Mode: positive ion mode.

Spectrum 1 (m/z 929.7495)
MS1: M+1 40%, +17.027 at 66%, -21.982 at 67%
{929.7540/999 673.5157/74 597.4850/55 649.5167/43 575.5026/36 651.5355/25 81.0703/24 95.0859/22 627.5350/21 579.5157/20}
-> Small ions: 95.0859 C7H11+, 81.0703 C6H9+. Retention 16.4 min. CE 25.

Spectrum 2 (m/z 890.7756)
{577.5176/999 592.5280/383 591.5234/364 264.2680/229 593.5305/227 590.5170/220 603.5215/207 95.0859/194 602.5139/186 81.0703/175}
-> Ion formula C55H104NO7+; adduct and structure open. A better scan would help confirm this. Confidence 0.93. The spectrum may be mixed. Retention 16.4 min. CE 25.
Assigned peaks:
603.5215 C35H71O7+
602.5139 C38H68NO4+
590.5170 C37H68NO4+
264.2680 C18H34N+
95.0859 C7H11+
81.0703 C6H9+

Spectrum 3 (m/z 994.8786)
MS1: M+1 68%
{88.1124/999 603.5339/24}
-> Ion formula probably C64H116NO6+. A better scan would help confirm this. Confidence 0.71. Retention 16.4 min. CE 25.

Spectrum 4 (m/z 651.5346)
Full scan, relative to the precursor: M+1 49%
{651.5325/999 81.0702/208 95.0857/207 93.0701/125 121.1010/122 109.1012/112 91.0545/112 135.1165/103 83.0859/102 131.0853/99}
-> Ion C43H71O4+, likely [M+H-H2O]+ of C43H72O5; structure open. Confidence 0.88. Retention 16.4 min. CE 25.
Assigned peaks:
651.5325 precursor
135.1165 C10H15+
131.0853 C10H11+
121.1010 C9H13+
109.1012 C8H13+
95.0857 C7H11+
93.0701 C7H9+
91.0545 C7H7+
83.0859 C6H11+
81.0702 C6H9+

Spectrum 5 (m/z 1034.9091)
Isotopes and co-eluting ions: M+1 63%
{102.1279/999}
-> Ion formula probably C67H120NO6+. A better scan would help confirm this. Confidence 0.79. Retention 16.5 min. CE 25.

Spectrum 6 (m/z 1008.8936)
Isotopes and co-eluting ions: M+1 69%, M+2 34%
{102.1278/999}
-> Ion formula probably C65H118NO6+. Likely class: Glycerolipids. A better scan would help confirm this. Confidence 0.88. Retention 16.5 min. CE 25.

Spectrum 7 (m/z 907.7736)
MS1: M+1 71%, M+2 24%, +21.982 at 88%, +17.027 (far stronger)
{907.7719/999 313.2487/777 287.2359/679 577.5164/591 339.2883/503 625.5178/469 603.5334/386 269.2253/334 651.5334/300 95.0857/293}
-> Ion formula probably C59H103O6+. This ion alone may not settle the call. Confidence 0.82. Retention 16.5 min. CE 25.
Assigned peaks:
907.7719 precursor
651.5334 C43H71O4+
625.5178 C41H69O4+
603.5334 C39H71O4+
95.0857 C7H11+

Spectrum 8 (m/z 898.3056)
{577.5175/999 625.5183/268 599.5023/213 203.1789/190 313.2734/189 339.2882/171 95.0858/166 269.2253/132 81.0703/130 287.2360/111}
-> Small ions: 95.0858 C7H11+, 81.0703 C6H9+. The spectrum may be mixed. Retention 16.5 min. CE 25.

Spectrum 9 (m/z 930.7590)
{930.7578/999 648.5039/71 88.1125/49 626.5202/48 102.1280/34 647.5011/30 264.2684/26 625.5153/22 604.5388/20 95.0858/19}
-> Ion formula probably C59H102NaO6+. The selected precursor is its M+1 isotope peak. Retention 16.5 min. CE 25.

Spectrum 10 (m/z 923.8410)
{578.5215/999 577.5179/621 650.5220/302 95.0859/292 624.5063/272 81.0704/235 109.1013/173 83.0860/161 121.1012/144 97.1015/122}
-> Small ions: 121.1012 C9H13+, 109.1013 C8H13+, 97.1015 C7H13+, 95.0859 C7H11+, 83.0860 C6H11+, 81.0704 C6H9+. The spectrum may be mixed. Retention 16.5 min. CE 25.

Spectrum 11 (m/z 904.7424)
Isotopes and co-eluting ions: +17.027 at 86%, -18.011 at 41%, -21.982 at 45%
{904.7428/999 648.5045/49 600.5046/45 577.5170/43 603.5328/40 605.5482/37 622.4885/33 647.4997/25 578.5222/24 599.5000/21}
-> Ion formula probably C57H100NaO6+. Likely class: Glycerolipids. The selected precursor is its M+1 isotope peak. Confidence 0.90. Retention 16.5 min. CE 25.

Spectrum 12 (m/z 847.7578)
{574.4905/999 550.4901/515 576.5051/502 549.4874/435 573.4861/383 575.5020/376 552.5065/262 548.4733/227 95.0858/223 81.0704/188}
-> Ion formula C53H100NO6+; adduct and structure open. The selected precursor is its M+1 isotope peak. Retention 16.5 min. CE 25.

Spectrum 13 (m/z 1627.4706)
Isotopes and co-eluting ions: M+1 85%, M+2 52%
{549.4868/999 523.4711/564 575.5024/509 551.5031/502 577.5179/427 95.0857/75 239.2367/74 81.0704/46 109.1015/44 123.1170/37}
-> Ion formula probably C102H196NO12+. This ion alone may not settle the call. Much of the strong signal is not assigned to this ion. Retention 16.5 min. CE 25.

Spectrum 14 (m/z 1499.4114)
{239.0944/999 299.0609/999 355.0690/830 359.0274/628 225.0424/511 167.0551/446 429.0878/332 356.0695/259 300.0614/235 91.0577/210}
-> Likely siloxane background ion. Confidence 0.95. Retention 16.6 min. CE 25.

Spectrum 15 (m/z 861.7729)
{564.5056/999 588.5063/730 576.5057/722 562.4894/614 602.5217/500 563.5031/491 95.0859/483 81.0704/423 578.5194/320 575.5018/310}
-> Ion formula probably C54H102NO6+. The selected precursor is its M+1 isotope peak. Retention 16.6 min. CE 25.

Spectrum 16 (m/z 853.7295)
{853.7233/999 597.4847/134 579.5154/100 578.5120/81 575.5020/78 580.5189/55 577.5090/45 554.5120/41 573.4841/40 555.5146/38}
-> Ion formula probably C53H98NaO6+. Retention 16.6 min. CE 25.
Assigned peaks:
853.7233 precursor
597.4847 C37H66NaO4+
580.5189 C38H69NaO2+•
575.5020 C35H68NaO4+
573.4841 C35H66NaO4+

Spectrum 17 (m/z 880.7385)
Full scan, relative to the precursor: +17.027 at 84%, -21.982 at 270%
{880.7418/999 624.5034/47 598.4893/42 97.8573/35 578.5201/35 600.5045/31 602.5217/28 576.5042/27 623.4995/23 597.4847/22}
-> Ion formula probably C55H100NaO6+. The selected precursor is its M+1 isotope peak. Retention 16.6 min. CE 25.

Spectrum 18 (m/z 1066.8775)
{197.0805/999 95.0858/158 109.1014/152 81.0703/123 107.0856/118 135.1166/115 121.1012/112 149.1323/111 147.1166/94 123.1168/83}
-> Small ions: 149.1323 C11H17+, 147.1166 C11H15+, 135.1166 C10H15+, 123.1168 C9H15+, 121.1012 C9H13+, 109.1014 C8H13+, 107.0856 C8H11+, 95.0858 C7H11+, 81.0703 C6H9+. Retention 16.7 min. CE 25.

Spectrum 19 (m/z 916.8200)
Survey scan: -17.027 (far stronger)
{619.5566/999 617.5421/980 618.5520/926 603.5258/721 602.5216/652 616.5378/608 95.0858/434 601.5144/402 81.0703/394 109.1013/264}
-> Ion formula C58H108NO6+; adduct and structure open. The selected precursor is its M+2 isotope peak. Confidence 0.96. Retention 16.7 min. CE 25.

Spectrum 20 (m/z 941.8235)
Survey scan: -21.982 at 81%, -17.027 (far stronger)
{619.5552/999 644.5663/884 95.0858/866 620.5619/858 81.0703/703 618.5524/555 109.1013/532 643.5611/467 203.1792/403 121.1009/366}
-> Ion formula probably C59H109N2O6+. This ion alone may not settle the call. Confidence 0.90. Retention 16.7 min. CE 25.
Assigned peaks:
643.5611 C37H75N2O6+
620.5619 C39H74NO4+
619.5552 C39H73NO4+•
203.1792 C15H23+
121.1009 C9H13+
109.1013 C8H13+
95.0858 C7H11+
81.0703 C6H9+

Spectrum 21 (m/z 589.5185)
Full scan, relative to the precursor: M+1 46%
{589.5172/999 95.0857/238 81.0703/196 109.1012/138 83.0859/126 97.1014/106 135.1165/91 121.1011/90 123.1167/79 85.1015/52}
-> Ion C38H69O4+, likely [M+H-H2O]+ of C38H70O5; structure open. Likely class: Glycerolipids. Confidence 0.85. Retention 16.7 min. CE 25.
Assigned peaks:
589.5172 precursor
135.1165 C10H15+
123.1167 C9H15+
121.1011 C9H13+
109.1012 C8H13+
97.1014 C7H13+
95.0857 C7H11+
85.1015 C6H13+
83.0859 C6H11+
81.0703 C6H9+

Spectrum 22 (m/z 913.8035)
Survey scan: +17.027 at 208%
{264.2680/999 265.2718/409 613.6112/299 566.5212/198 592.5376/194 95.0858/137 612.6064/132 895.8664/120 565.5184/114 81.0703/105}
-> Ion formula C58H106NO6+; adduct and structure open. The selected precursor is its M+1 isotope peak. Confidence 0.97. Retention 16.8 min. CE 25.

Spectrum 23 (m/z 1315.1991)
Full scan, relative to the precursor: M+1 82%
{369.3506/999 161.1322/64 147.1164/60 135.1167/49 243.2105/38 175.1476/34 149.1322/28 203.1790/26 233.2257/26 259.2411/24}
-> Ion formula C90H156NO4+; adduct and structure open. This ion alone may not settle the call. Retention 16.8 min. CE 25.

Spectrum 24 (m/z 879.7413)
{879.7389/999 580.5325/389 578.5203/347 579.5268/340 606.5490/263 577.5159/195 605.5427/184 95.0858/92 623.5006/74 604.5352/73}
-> Ion formula C55H100NaO6+; adduct and structure open. A better scan would help confirm this. The spectrum may be mixed. Retention 16.8 min. CE 25.

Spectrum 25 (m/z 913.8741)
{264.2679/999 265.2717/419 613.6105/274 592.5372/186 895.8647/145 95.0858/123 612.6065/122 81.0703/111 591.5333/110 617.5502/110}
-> Small ions: 95.0858 C7H11+, 81.0703 C6H9+. The spectrum may be mixed. Retention 16.8 min. CE 25.

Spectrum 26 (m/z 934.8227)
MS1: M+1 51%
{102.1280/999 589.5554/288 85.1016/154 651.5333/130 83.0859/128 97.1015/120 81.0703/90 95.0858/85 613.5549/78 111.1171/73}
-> Ion formula probably C61H108NO5+. Confidence 0.59. Retention 16.8 min. CE 25.
Assigned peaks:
651.5333 C43H71O4+
613.5549 C41H73O3+
589.5554 C39H73O3+
111.1171 C8H15+
97.1015 C7H13+
95.0858 C7H11+
85.1016 C6H13+
83.0859 C6H11+
81.0703 C6H9+

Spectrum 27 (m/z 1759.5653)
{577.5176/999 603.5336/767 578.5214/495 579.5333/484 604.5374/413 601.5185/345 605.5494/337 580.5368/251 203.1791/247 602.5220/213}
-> Ion formula C112H208NO12+; adduct and structure open. This ion alone may not settle the call. Much of the strong signal is not assigned to this ion. Retention 16.8 min. CE 25.

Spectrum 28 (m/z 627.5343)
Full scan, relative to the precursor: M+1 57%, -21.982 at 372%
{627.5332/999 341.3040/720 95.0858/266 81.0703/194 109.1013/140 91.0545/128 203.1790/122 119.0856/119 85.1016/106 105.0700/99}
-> Ion formula C41H71O4+; adduct and structure open. Likely class: Glycerolipids. Confidence 0.96. Retention 16.8 min. CE 25.
Assigned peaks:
627.5332 precursor
203.1790 C15H23+
119.0856 C9H11+
109.1013 C8H13+
105.0700 C8H9+
95.0858 C7H11+
91.0545 C7H7+
85.1016 C6H13+
81.0703 C6H9+

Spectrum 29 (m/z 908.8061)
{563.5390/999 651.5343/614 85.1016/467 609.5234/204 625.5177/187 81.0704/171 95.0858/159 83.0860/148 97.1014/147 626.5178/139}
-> Ion C59H106NO5+, likely [M+NH4]+ of C59H102O5; structure open. A better scan would help confirm this. Confidence 0.87. Retention 16.8 min. CE 25.
Assigned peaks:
651.5343 C43H71O4+
626.5178 C40H68NO4+
625.5177 C41H69O4+
609.5234 C41H69O3+
563.5390 C37H71O3+
97.1014 C7H13+
95.0858 C7H11+
85.1016 C6H13+
83.0860 C6H11+
81.0704 C6H9+

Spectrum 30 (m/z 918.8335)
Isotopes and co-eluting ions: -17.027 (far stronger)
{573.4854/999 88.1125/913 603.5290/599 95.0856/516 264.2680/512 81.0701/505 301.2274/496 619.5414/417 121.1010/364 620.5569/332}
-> Ion formula probably C58H110NO6+. The selected precursor is its M+2 isotope peak. Retention 16.8 min. CE 25.

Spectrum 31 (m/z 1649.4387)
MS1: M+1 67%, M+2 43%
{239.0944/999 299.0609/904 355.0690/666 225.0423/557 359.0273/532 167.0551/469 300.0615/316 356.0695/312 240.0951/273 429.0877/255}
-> Likely siloxane background ion. Confidence 0.95. Retention 16.9 min. CE 25.

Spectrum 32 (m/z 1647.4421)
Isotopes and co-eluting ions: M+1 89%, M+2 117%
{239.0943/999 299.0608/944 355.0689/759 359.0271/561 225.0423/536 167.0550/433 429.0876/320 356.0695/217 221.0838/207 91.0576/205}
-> Likely siloxane background ion. Confidence 0.95. Retention 16.9 min. CE 25.

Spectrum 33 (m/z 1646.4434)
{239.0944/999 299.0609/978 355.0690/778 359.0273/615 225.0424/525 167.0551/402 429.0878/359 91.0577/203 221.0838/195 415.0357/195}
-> Likely siloxane background ion. Confidence 0.95. Retention 16.9 min. CE 25.

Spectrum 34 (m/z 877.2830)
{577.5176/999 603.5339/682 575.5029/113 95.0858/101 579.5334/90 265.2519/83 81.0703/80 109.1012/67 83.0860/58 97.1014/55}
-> Small ions: 109.1012 C8H13+, 97.1014 C7H13+, 95.0858 C7H11+, 83.0860 C6H11+, 81.0703 C6H9+. The spectrum may be mixed. Retention 16.9 min. CE 25.

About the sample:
Mass spectrometer: Thermo Q Exactive Plus Orbitrap
Sample: run type: pooled QC; method: positive mode, reversed phase C18; chromatography: Reversed phase; ACQUITY UPLC CSH C18 (100 x 2.1mm,1.7um); material: Liver
Title: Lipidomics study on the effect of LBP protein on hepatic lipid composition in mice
